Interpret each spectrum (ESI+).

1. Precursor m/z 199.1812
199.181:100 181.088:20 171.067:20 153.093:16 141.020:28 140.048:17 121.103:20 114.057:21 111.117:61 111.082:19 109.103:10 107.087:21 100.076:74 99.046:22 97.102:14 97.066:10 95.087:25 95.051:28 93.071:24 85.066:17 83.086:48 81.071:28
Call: Tentative composition C11H23N2O+. This ion alone may not settle the call. RT 0.5 min.

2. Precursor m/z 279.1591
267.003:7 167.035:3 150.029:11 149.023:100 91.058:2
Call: [M+H]+ of C16H22O4; a weak lead is Dibutyl phthalate, CCCCOC(=O)c1ccccc1C(=O)OCCCC or something close to it. Likely class: Benzene and substituted derivatives. This scan alone may not settle the call. Confidence 0.58. RT 0.5 min.
Candidates for C16H22O4 [M+H]+, with the chance of each: Dibutyl phthalate, CCCCOC(=O)c1ccccc1C(=O)OCCCC 0.58; Diisobutyl phthalate, CC(C)COC(=O)c1ccccc1C(=O)OCC(C)C 0.10; other 0.32
Peak assignments: 149.023 C8H5O3+

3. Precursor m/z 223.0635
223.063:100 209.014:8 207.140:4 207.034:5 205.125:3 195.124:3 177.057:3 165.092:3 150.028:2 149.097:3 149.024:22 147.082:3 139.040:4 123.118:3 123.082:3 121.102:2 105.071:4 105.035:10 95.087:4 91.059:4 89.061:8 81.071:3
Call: Likely inorganic or metal-containing ion. This scan alone may not settle the call. Confidence 0.75. RT 0.5 min.

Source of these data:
Listed for the study as a whole: Homo sapiens, environmental samples
Instrument: Orbitrap (Q-Exactive)
Preparation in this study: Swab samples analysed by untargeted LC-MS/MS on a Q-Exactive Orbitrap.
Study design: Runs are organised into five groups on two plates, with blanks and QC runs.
Sample metadata: material: swab
